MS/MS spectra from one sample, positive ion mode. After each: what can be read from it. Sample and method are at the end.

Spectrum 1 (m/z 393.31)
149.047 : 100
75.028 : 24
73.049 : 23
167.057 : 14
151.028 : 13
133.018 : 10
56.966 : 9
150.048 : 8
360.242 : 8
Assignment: Likely siloxane background ion. Eluted at 2.0 min.

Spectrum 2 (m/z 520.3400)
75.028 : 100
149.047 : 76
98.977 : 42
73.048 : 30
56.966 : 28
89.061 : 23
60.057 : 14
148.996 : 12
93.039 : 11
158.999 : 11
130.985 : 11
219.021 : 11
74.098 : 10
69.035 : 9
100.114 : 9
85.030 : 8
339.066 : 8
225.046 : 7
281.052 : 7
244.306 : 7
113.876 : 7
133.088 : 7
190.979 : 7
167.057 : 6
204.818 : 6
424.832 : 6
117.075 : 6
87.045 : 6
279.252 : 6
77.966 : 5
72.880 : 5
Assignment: Likely siloxane background ion. Eluted at 2.6 min.

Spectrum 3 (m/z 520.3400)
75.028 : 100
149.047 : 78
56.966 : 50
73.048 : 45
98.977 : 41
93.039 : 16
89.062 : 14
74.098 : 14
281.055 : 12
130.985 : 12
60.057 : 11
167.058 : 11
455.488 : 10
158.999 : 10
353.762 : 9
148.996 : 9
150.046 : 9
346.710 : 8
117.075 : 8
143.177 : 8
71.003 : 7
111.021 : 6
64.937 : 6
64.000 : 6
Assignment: Likely siloxane background ion. Eluted at 2.7 min.

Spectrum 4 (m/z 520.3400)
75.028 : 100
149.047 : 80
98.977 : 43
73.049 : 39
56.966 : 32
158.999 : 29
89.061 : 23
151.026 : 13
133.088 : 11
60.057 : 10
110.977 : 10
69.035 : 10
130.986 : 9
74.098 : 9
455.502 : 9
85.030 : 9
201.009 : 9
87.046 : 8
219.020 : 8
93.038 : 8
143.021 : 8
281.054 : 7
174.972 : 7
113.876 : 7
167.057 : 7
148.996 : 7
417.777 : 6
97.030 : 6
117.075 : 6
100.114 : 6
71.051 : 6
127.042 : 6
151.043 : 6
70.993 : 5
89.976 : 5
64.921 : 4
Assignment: Likely siloxane background ion. This scan alone may not settle the call. Eluted at 2.6 min.

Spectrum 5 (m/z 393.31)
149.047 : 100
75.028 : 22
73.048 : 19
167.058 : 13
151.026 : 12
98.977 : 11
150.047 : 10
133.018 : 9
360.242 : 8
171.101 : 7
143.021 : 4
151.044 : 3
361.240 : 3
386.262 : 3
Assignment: Likely siloxane background ion. Eluted at 2.1 min.

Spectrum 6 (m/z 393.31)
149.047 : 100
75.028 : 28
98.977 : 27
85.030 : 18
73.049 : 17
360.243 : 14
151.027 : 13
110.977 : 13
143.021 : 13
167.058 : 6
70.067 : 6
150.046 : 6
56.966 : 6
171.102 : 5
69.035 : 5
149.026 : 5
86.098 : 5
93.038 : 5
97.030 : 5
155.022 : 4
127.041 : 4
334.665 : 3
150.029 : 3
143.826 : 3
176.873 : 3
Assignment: Likely siloxane background ion. This scan alone may not settle the call. Eluted at 2.1 min.

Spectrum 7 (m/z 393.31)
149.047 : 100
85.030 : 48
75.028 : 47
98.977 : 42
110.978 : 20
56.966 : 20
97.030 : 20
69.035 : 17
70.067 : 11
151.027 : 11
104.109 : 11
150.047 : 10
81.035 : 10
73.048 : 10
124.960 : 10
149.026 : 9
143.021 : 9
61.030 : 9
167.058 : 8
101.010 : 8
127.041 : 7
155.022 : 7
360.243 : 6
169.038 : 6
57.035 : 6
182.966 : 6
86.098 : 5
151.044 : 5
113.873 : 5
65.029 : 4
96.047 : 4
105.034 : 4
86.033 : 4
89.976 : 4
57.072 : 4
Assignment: Likely siloxane background ion. This scan alone may not settle the call. Eluted at 2.2 min.

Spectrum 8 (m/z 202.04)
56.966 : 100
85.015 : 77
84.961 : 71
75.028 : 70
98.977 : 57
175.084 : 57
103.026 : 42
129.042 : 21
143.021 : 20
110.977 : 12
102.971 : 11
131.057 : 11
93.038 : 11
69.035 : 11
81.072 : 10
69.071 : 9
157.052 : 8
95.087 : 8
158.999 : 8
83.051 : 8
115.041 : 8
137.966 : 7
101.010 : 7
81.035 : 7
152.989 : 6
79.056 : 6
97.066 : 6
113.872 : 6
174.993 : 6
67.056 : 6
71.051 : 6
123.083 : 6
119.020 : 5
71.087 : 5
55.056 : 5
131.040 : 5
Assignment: Likely inorganic or metal-containing ion. This scan alone may not settle the call. Eluted at 2.8 min.

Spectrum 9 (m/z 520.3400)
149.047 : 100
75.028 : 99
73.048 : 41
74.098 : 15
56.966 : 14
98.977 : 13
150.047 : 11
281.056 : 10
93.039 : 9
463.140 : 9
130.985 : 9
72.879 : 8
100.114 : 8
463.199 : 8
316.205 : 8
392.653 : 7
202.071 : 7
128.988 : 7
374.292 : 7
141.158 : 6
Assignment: Likely siloxane background ion. Eluted at 2.8 min.

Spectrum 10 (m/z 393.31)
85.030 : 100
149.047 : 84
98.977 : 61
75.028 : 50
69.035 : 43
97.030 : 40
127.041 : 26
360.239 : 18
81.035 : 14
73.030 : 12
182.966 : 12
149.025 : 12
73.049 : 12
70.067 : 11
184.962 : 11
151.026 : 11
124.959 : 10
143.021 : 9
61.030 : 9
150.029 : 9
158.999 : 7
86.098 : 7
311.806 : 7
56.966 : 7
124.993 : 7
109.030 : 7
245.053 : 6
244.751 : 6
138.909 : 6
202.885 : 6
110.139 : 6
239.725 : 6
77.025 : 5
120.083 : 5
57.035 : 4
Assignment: Likely siloxane background ion. This scan alone may not settle the call. Eluted at 2.3 min.

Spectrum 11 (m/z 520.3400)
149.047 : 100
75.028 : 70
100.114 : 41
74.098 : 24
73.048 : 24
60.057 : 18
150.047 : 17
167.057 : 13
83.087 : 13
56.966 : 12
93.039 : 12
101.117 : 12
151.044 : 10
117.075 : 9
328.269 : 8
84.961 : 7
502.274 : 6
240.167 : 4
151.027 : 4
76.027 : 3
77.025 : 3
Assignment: Likely siloxane background ion. Eluted at 2.0 min.

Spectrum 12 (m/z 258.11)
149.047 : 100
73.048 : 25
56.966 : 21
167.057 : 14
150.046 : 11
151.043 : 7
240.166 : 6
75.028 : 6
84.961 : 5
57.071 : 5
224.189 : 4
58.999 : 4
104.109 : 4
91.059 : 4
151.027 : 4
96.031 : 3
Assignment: Likely siloxane background ion. Eluted at 2.1 min.

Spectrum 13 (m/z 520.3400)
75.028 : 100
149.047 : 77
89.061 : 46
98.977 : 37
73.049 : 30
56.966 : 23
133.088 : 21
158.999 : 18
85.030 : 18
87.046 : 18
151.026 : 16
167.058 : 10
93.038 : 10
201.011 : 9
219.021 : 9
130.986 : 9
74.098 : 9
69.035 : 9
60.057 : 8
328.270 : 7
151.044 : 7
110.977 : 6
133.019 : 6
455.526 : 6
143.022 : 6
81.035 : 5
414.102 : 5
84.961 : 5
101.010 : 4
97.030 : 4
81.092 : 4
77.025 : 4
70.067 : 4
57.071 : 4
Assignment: Likely siloxane background ion. This scan alone may not settle the call. Eluted at 2.5 min.

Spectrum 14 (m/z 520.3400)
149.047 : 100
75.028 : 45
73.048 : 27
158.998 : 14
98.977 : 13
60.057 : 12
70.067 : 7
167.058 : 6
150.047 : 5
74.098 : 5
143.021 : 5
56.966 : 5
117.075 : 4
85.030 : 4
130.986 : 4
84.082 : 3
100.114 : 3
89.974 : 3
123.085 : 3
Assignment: Likely siloxane background ion. This scan alone may not settle the call. Eluted at 2.1 min.

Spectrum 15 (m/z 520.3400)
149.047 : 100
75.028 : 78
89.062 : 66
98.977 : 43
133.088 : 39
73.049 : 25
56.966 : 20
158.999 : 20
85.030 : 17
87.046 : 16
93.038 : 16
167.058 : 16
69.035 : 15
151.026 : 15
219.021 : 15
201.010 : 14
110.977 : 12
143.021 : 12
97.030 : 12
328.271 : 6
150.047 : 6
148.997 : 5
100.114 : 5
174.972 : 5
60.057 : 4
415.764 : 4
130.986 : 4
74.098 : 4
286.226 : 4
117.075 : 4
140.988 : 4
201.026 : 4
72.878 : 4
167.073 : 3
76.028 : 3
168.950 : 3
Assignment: Likely siloxane background ion. This scan alone may not settle the call. Eluted at 2.5 min.

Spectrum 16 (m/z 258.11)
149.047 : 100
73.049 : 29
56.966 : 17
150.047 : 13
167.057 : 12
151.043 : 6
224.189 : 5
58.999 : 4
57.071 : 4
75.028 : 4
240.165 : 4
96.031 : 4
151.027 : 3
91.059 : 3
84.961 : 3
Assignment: Likely siloxane background ion. Eluted at 2.0 min.

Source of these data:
Listed for the study as a whole: Bacteria, Fungi
MS platform: Q Exactive Plus
Setting: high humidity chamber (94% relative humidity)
Material: building material coupon swab
Title: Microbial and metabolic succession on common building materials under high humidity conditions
Tags: metabolomics, built environment
